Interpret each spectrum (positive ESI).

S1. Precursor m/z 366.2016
DOMINANT (30-100%):
136.076 [C8H10NO+] 249.160 [C14H21N2O2+ loss of C4H7NO3] 120.081 [C8H10N+] 86.097 [C5H12N+]
INTERMEDIATE (10-30%):
277.155 [C15H21N2O3+ loss of C3H7NO2]
MINOR (0-10%):
203.139 [C9H19N2O3+ loss of C9H9NO2] 86.060 [C4H8NO+] 72.081 [C4H10N+] 84.081 [C5H10N+] 70.065 [C4H8N+] 137.079 312.233 129.102 [C6H13N2O+] 110.071 250.164 84.045 277.194
What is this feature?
[M+H]+ of C18H27N3O5; a weak lead is Tyr-Ile-Ala, CCC(C)C(NC(=O)C(N)Cc1ccc(O)cc1)C(=O)NC(C)C(=O)O or something close to it. RT 76 s.

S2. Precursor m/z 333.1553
DOMINANT (30-100%):
187.087 [C11H11N2O+ loss of C5H10N2O3] 99.055 [C4H7N2O+] 333.155 [C16H21N4O4+ (precursor)] 230.129 [C13H16N3O+ loss of C3H5NO3] 132.081 [C9H10N+] 258.123 [C14H16N3O2+ loss of C2H5NO2] 86.097 [C5H12N+] 291.144 [C14H19N4O3+ loss of C2H2O] 217.137
INTERMEDIATE (10-30%):
245.092 [C13H13N2O3+ loss of C3H8N2O] 159.092 [C10H11N2+ loss of C6H10N2O4] 70.065 [C4H8N+] 172.116 72.081 [C4H10N+] 104.053 109.076 [C6H9N2+] 120.081 [C8H10N+] 122.060 [C7H8NO+] 247.155 [C13H19N4O+ loss of C3H2O3] 144.081 [C10H10N+ loss of C6H11N3O4]
MINOR (0-10%):
262.117 170.060 [C11H8NO+ loss of C5H13N3O3] 170.093 [C7H12N3O2+ loss of C9H9NO2] 130.065 [C9H8N+] 188.090 185.108 [C12H13N2+ loss of C4H8N2O4] 84.081 [C5H10N+] 245.130
What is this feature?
[M+H]+ of C16H20N4O4; a weak lead is CC(N)C(=O)NC(Cc1c[nH]c2ccccc12)C(=O)NCC(=O)O or something close to it. RT 78 s.
Structure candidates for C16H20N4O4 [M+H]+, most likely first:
69% CC(N)C(=O)NC(Cc1c[nH]c2ccccc12)C(=O)NCC(=O)O
4% CC(NC(=O)C(N)Cc1c[nH]c2ccccc12)C(=O)NCC(=O)O
27% something else

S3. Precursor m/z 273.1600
DOMINANT (30-100%):
105.070 [C8H9+ loss of C8H12N2O2] 273.159 [C16H21N2O2+ (precursor)] 86.097 [C5H12N+ loss of C11H9NO2]
INTERMEDIATE (10-30%):
72.081 [C4H10N+] 84.081 [C5H10N+ loss of C11H11NO2] 129.102 [C6H13N2O+ loss of C10H8O] 70.065 [C4H8N+]
MINOR (0-10%):
213.139 [C14H17N2+ loss of C2H4O2] 232.928 106.073 84.045 132.102 116.071
Identity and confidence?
Best ion formula, uncertain: C16H21N2O2+. RT 78 s.

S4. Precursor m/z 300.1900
DOMINANT (30-100%):
116.071 [C5H10NO2+ loss of C9H16N2O2] 86.097 [C5H12N+] 70.065 [C4H8N+] 157.134 [C8H17N2O+ loss of C6H9NO3]
INTERMEDIATE (10-30%):
137.060 [C8H9O2+ loss of C6H17N3O2] 72.081 [C4H10N+] 130.050 [C5H8NO3+ loss of C9H18N2O] 131.118 [C6H15N2O+ loss of C8H11NO3] 84.081 [C5H10N+] 254.034 141.102 [C7H13N2O+ loss of C7H13NO3] 84.045 [C4H6NO+] 169.097 [C8H13N2O2+ loss of C6H13NO2] 185.128 [C9H17N2O2+ loss of C5H9NO2] 210.044 89.060
MINOR (0-10%):
110.071 [C5H8N3+ loss of C9H18O4] 129.102 [C6H13N2O+ loss of C8H13NO3] 154.086 [C8H12NO2+ loss of C6H14N2O2] 236.023 129.066 [C5H9N2O2+ loss of C9H17NO2] 147.077 [C5H11N2O3+ loss of C9H15NO] 133.086 192.033 118.086 [C5H12NO2+ loss of C9H14N2O2] 114.092 [C6H12NO+ loss of C8H14N2O3] 300.193 [C14H26N3O4+ (precursor)] 172.097
What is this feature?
[M+H]+ of C14H25N3O4; a weak lead is Ala-Ile-Pro, CCC(C)C(NC(=O)C(C)N)C(=O)N1CCCC1C(=O)O or something close to it. Class: Carboxylic acids and derivatives. RT 78 s.
Structure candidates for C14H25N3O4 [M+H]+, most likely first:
30% Ala-Ile-Pro, CCC(C)C(NC(=O)C(C)N)C(=O)N1CCCC1C(=O)O
4% Ala-Leu-Pro, CC(C)CC(NC(=O)C(C)N)C(=O)N1CCCC1C(=O)O
3% Leu-Ala-Pro, CC(C)CC(N)C(=O)NC(C)C(=O)N1CCCC1C(=O)O
63% something else

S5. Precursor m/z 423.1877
DOMINANT (30-100%):
120.081 [C8H10N+] 166.086 [C9H12NO2+] 212.103 [C9H14N3O3+] 84.044 [C4H6NO+] 86.096 [C5H12N+]
INTERMEDIATE (10-30%):
129.102 [C6H13N2O+] 240.098 [C10H14N3O4+ loss of C9H13NO3] 405.177 [C19H25N4O6+ loss of H2O] 84.081 [C5H10N+] 83.061 [C4H7N2+] 195.076 [C9H11N2O3+] 129.066 [C5H9N2O2+] 70.065 [C4H8N+] 102.055 [C4H8NO2+] 72.081 [C4H10N+] 258.109 [C10H16N3O5+ loss of C9H11NO2] 167.080 277.117 [C14H17N2O4+ loss of C5H10N2O3] 241.082 [C10H13N2O5+ loss of C9H14N2O2] 213.087 [C9H13N2O4+] 101.071 [C4H9N2O+] 230.113 [C9H16N3O4+ loss of C10H11NO3]
MINOR (0-10%):
136.076 [C8H10NO+] 126.055 [C6H8NO2+] 231.113 [C13H15N2O2+ loss of C6H12N2O5] 187.108 [C8H15N2O3+] 197.128 [C10H17N2O2+] 130.050 [C5H8NO3+]
Annotation?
Likely formula C19H26N4O7 ([M+H]+, ion C19H27N4O7+). RT 79 s.
Structure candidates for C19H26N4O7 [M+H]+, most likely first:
27% Gln-Glu-Phe, NC(=O)CCC(N)C(=O)NC(CCC(=O)O)C(=O)NC(Cc1ccccc1)C(=O)O
10% Glu-Gln-Phe, NC(=O)CCC(NC(=O)C(N)CCC(=O)O)C(=O)NC(Cc1ccccc1)C(=O)O
63% something else

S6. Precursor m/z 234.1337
DOMINANT (30-100%):
104.071 [C4H10NO2+ loss of C6H10O3]
INTERMEDIATE (10-30%):
216.123 [C10H18NO4+ loss of H2O] 234.133 [C10H20NO5+ (precursor)]
MINOR (0-10%):
202.108 [C9H16NO4+ loss of CH4O] 86.097 [C5H12N+ loss of C5H8O5] 184.097 [C9H14NO3+ loss of CH6O2] 88.039 [C3H6NO2+ loss of C7H14O3] 130.050 [C5H8NO3+ loss of C5H12O2] 72.045 [C3H6NO+ loss of C7H14O4] 74.060 [C3H8NO+ loss of C7H12O4] 124.076 [C7H10NO+ loss of C3H10O4] 85.065 [C5H9O+ loss of C5H11NO4] 103.075 [C5H11O2+ loss of C5H9NO3] 90.055 116.034 198.112 87.044 142.086
What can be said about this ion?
Tentatively Methyl pantothenate, COC(=O)CCNC(=O)C(O)C(C)(C)CO (C10H19NO5, [M+H]+). Class: Carboxylic acids and derivatives. RT 81 s.
Structure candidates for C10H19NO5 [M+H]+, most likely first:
65% Methyl pantothenate, COC(=O)CCNC(=O)C(O)C(C)(C)CO
35% something else

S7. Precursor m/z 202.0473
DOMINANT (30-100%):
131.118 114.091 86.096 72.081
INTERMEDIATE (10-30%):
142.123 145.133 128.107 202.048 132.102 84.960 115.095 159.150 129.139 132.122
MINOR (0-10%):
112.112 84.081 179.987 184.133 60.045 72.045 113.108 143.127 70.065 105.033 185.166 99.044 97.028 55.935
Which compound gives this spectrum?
Composition C9H9NNaO3+; not identified further. This ion alone may not settle the call. Some main peaks are unassigned, so the spectrum may be mixed. RT 81 s.

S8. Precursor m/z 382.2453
DOMINANT (30-100%):
110.071 [C5H8N3+] 223.156 [C11H19N4O+ loss of C7H13NO3] 251.150 [C12H19N4O2+ loss of C6H13NO2] 86.097 [C5H12N+]
INTERMEDIATE (10-30%):
178.134 [C10H16N3+] 299.175 84.081 [C5H10N+] 120.081 [C8H10N+] 189.087 [C7H13N2O4+ loss of C11H19N3] 217.082 382.250 166.087 [C9H12NO2+] 138.066 [C6H8N3O+] 171.076 [C7H11N2O3+]
MINOR (0-10%):
70.065 [C4H8N+] 74.060 [C3H8NO+] 72.081 [C4H10N+] 202.122 [C13H16NO+ loss of C5H16N4O3] 136.076 [C8H10NO+] 84.044 [C4H6NO+] 129.102 [C6H13N2O+] 329.185 282.142 129.066 [C5H9N2O2+] 224.158 365.208 245.187 102.055
Which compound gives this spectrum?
[M+H]+ of C18H31N5O4; a weak lead is CCC(C)C(NC(=O)C(Cc1cnc[nH]1)NC(=O)C(N)CC(C)C)C(=O)O or something close to it. Class: Polypeptides. RT 81 s.

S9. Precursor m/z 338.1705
DOMINANT (30-100%):
145.097 [C6H13N2O2+ loss of C10H11NO3] 166.086 [C9H12NO2+ loss of C7H12N2O3] 173.092 [C7H13N2O3+ loss of C9H11NO2] 120.081 [C8H10N+] 338.168 [C16H24N3O5+ (precursor)]
INTERMEDIATE (10-30%):
74.060 [C3H8NO+] 100.076 [C5H10NO+] 86.097 [C5H12N+] 241.116 84.081 [C5H10N+] 101.071 [C4H9N2O+] 70.065 [C4H8N+] 72.081 [C4H10N+]
MINOR (0-10%):
267.167 138.052 129.103 [C6H13N2O+] 112.037 127.086 [C6H11N2O+] 110.060 [C6H8NO+] 84.044 [C4H6NO+] 136.075 [C8H10NO+] 164.069 277.118 [C14H17N2O4+ loss of C2H7NO] 56.050 [C3H6N+] 83.060 [C4H7N2+] 237.123 [C12H17N2O3+ loss of C4H7NO2] 267.134 [C13H19N2O4+ loss of C3H5NO]
Which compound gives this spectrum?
[M+H]+ of C16H23N3O5; a weak lead is Ala-Thr-Phe, CC(N)C(=O)NC(C(=O)NC(Cc1ccccc1)C(=O)O)C(C)O or something close to it. RT 82 s.
Structure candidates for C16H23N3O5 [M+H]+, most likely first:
62% Ala-Thr-Phe, CC(N)C(=O)NC(C(=O)NC(Cc1ccccc1)C(=O)O)C(C)O
5% Thr-Ala-Phe, CC(NC(=O)C(N)C(C)O)C(=O)NC(Cc1ccccc1)C(=O)O
33% something else

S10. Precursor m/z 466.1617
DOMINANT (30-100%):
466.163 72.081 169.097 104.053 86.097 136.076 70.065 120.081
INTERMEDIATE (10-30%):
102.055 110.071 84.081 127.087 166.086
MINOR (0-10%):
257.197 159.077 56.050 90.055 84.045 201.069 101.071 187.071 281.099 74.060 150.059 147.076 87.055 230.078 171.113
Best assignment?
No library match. Candidate ion formulas, none certain: C19H29N3NaO7S+ (97% of fragment height). Small ions: 171.113 C8H15N2O2+, 169.097 C8H13N2O2+, 166.086 C9H12NO2+, 159.077 C6H11N2O3+, 147.076 C5H11N2O3+, 136.076 C8H10NO+, 127.087 C6H11N2O+, 120.081 C8H10N+, 110.071 C5H8N3+, 102.055 C4H8NO2+, 101.071 C4H9N2O+, 90.055 C3H8NO2+, 87.055 C3H7N2O+, 86.097 C5H12N+, 84.081 C5H10N+, 84.045 C4H6NO+, 74.060 C3H8NO+, 72.081 C4H10N+, 70.065 C4H8N+, 56.050 C3H6N+. Often a marker: 136.076 (tyrosine immonium), 120.081 (phenylalanine immonium), 110.071 (histidine immonium); isomers are possible. RT 83 s.

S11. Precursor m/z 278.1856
DOMINANT (30-100%):
72.081 [C4H10N+] 120.081 [C8H10N+ phenylalanine immonium] 278.186 [C15H24N3O2+ (precursor)] 162.091 [C10H12NO+ loss of C5H12N2O] 89.107 [C4H13N2+ loss of C11H11NO2] 114.066 [C4H8N3O+ loss of C11H16O]
INTERMEDIATE (10-30%):
131.118 [C6H15N2O+ loss of C9H9NO] 86.097 [C5H12N+ loss of C10H12N2O2]
MINOR (0-10%):
70.065 [C4H8N+] 114.091 [C6H12NO+ loss of C9H12N2O] 261.159 [C15H21N2O2+ loss of NH3] 163.123 [C10H15N2+ loss of C5H9NO2] 84.081 [C5H10N+ loss of C10H14N2O2] 110.071 [C5H8N3+ loss of C10H16O2] 100.076 [C5H10NO+ loss of C10H14N2O] 189.102 [C11H13N2O+ loss of C4H11NO] 190.087 [C11H12NO2+ loss of C4H12N2] 236.176 [C13H22N3O+ loss of C2H2O] 129.102 121.084 73.084 260.176
Identity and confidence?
Likely 2-acetamido-N-(4-aminobutyl)-3-phenylpropanamide, CC(=O)NC(Cc1ccccc1)C(=O)NCCCCN (C15H23N3O2, [M+H]+). RT 85 s.
Structure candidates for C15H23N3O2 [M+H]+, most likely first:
73% 2-acetamido-N-(4-aminobutyl)-3-phenylpropanamide, CC(=O)NC(Cc1ccccc1)C(=O)NCCCCN
27% something else

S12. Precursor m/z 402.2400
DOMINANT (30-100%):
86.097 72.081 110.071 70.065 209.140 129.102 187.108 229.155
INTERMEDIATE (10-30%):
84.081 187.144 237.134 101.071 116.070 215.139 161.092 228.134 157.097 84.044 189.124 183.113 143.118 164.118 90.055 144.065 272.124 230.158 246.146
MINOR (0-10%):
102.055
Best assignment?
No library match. No formula scored well. Small ions: 164.118 C9H14N3+, 161.092 C6H13N2O3+, 157.097 C7H13N2O2+, 144.065 C6H10NO3+, 143.118 C7H15N2O+, 129.102 C6H13N2O+, 116.070 C5H10NO2+, 110.071 C5H8N3+, 102.055 C4H8NO2+, 101.071 C4H9N2O+, 90.055 C3H8NO2+, 86.097 C5H12N+, 84.081 C5H10N+, 84.044 C4H6NO+, 72.081 C4H10N+, 70.065 C4H8N+. Often a marker: 110.071 (histidine immonium), 86.097 (leucine or isoleucine immonium), 84.081 (lysine or pipecolate immonium); isomers are possible. RT 86 s.

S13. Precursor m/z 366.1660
DOMINANT (30-100%):
120.081 [C8H10N+] 166.086 [C9H12NO2+] 173.092 [C7H13N2O3+ loss of C10H11NO3] 155.081 [C7H11N2O2+] 102.055 [C4H8NO2+]
INTERMEDIATE (10-30%):
201.087 [C8H13N2O4+ loss of C9H11NO2] 86.097 [C5H12N+] 136.076 [C8H10NO+] 72.081 [C4H10N+] 183.077 [C8H11N2O3+ loss of C9H13NO3] 84.081 [C5H10N+] 84.045 [C4H6NO+]
MINOR (0-10%):
70.065 [C4H8N+] 129.102 [C6H13N2O+] 110.071 [C5H8N3+] 237.123 [C12H17N2O3+ loss of C5H7NO3] 249.160 [C14H21N2O2+ loss of C3H3NO4] 110.060 [C6H8NO+] 121.084 167.090 268.126 118.086 [C5H12NO2+] 277.119 251.150 56.050 223.155
Annotation?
Likely Glu-Ala-Phe, CC(NC(=O)C(N)CCC(=O)O)C(=O)NC(Cc1ccccc1)C(=O)O or a close isomer (C17H23N3O6, [M+H]+). RT 86 s.
Structure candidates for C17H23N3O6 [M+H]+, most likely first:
70% Glu-Ala-Phe, CC(NC(=O)C(N)CCC(=O)O)C(=O)NC(Cc1ccccc1)C(=O)O
30% something else

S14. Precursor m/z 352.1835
DOMINANT (30-100%):
352.185 [C15H27N3NaO5+ (precursor)] 86.097 [C5H12N+] 70.065 [C4H8N+] 72.081 [C4H10N+] 120.081 [C8H10N+] 84.081 [C5H10N+] 166.086 [C9H12NO2+ loss of C6H15N2NaO3]
INTERMEDIATE (10-30%):
255.131 [C10H20N2NaO4+ loss of C5H7NO] 129.102 [C6H13N2O+] 138.052 [C5H9NNaO2+] 84.045 [C4H6NO+] 136.076 [C8H10NO+] 308.156 110.071 [C5H8N3+] 211.106 [C8H16N2NaO3+ loss of C7H11NO2]
MINOR (0-10%):
141.066 [C6H9N2O2+] 159.077 116.071 [C5H10NO2+] 104.053 60.045 [C2H6NO+] 207.113 102.055 [C4H8NO2+] 221.097 175.090 187.071 [C7H11N2O4+ loss of C8H16NNaO] 185.164 [C10H21N2O+ loss of C5H6NNaO4] 130.050 [C5H8NO3+] 56.050 [C3H6N+]
What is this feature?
Likely formula C15H27N3O5 ([M+Na]+, ion C15H27N3NaO5+). RT 86 s.

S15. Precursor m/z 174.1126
DOMINANT (30-100%):
156.102 [C8H14NO2+ loss of H2O] 90.055 [C3H8NO2+ loss of C5H8O] 100.039 [C4H6NO2+ loss of C4H10O] 86.097 [C5H12N+ loss of C3H4O3] 57.070 [C4H9+ loss of C4H7NO3] 150.015
INTERMEDIATE (10-30%):
174.112 [C8H16NO3+ (precursor)] 122.019 85.065 [C5H9O+ loss of C3H7NO2] 130.039 72.081 [C4H10N+ loss of C4H6O3] 114.092 [C6H12NO+ loss of C2H4O2] 75.027 95.061 72.045 [C3H6NO+ loss of C5H10O2] 146.060
MINOR (0-10%):
128.107 [C7H14NO+ loss of CH2O2] 148.977 156.138 100.076 [C5H10NO+ loss of C3H6O2] 91.054 [C7H7+ loss of CH9NO3] 132.101 [C6H14NO2+ loss of C2H2O] 151.018 58.066 [C3H8N+ loss of C5H8O3] 87.044 [C4H7O2+ loss of C4H9NO] 157.106 129.102 84.081
What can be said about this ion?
Likely formula C8H15NO3 ([M+H]+, ion C8H16NO3+). A better scan would help confirm this. RT 86 s.

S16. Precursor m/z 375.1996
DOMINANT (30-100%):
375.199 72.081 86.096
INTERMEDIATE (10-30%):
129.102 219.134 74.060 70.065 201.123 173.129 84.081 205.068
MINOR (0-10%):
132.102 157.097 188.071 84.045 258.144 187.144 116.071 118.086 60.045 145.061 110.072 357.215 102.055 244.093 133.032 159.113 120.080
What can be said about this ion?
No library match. No formula scored well. Small ions: 173.129 C8H17N2O2+, 159.113 C7H15N2O2+, 157.097 C7H13N2O2+, 145.061 C5H9N2O3+, 132.102 C6H14NO2+, 129.102 C6H13N2O+, 120.080 C8H10N+, 118.086 C5H12NO2+, 116.071 C5H10NO2+, 110.072 C5H8N3+, 102.055 C4H8NO2+, 86.096 C5H12N+, 84.081 C5H10N+, 84.045 C4H6NO+, 74.060 C3H8NO+, 72.081 C4H10N+, 70.065 C4H8N+, 60.045 C2H6NO+. Often a marker: 110.072 (histidine immonium), 86.096 (leucine or isoleucine immonium), 84.081 (lysine or pipecolate immonium); isomers are possible. RT 87 s.

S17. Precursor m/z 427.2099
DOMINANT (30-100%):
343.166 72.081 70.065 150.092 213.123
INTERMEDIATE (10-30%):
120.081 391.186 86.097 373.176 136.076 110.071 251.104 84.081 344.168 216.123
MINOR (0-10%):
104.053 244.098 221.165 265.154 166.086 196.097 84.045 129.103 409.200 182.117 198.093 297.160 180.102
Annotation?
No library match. No formula scored well. Small ions: 150.092 C9H12NO+, 136.076 C8H10NO+, 129.103 C6H13N2O+, 120.081 C8H10N+, 110.071 C5H8N3+, 86.097 C5H12N+, 84.081 C5H10N+, 84.045 C4H6NO+, 72.081 C4H10N+, 70.065 C4H8N+. Often a marker: 136.076 (tyrosine immonium), 120.081 (phenylalanine immonium), 110.071 (histidine immonium); isomers are possible. RT 89 s.

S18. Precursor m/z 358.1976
DOMINANT (30-100%):
116.071 [C5H10NO2+] 215.139 [C10H19N2O3+ loss of C6H9NO3] 86.096 [C5H12N+]
INTERMEDIATE (10-30%):
70.065 [C4H8N+] 197.128 [C10H17N2O2+ loss of C6H11NO4]
MINOR (0-10%):
129.066 [C5H9N2O2+] 84.044 [C4H6NO+] 196.145 [C10H18N3O+ loss of C6H10O5] 72.081 [C4H10N+] 102.055 [C4H8NO2+] 214.156 [C10H20N3O2+ loss of C6H8O4] 243.134 [C11H19N2O4+ loss of C5H9NO2] 118.086 [C5H12NO2+] 129.102 [C6H13N2O+] 84.081 [C5H10N+] 225.123 [C11H17N2O3+ loss of C5H11NO3] 117.074 224.139 83.060 183.113 242.150
What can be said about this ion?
[M+H]+ of C16H27N3O6; a weak lead is Glu-Ile-Pro, CCC(C)C(NC(=O)C(N)CCC(=O)O)C(=O)N1CCCC1C(=O)O or something close to it. Class: Carboxylic acids and derivatives. RT 89 s.
Structure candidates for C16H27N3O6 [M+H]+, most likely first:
24% Glu-Ile-Pro, CCC(C)C(NC(=O)C(N)CCC(=O)O)C(=O)N1CCCC1C(=O)O
11% Glu-Leu-Pro, CC(C)CC(NC(=O)C(N)CCC(=O)O)C(=O)N1CCCC1C(=O)O
65% something else

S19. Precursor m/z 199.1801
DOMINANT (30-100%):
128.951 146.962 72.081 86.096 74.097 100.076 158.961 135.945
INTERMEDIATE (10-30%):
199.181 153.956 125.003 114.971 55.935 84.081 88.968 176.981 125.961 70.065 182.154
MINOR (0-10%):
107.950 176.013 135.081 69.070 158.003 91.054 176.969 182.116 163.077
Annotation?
Best ion formula, uncertain: C11H23N2O+. Possibly formed in the source. Some main peaks are unassigned, so the spectrum may be mixed. RT 90 s.

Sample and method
Source: Homo sapiens
Instrument: Q Exactive
Preparation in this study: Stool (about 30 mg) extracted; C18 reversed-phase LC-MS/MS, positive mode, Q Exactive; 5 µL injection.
Run details: clinical group: inflammatory bowel disease; material: feces; method: C18 reversed-phase, positive mode, Q Exactive
Data set: SEED - Hyperbaric
Repository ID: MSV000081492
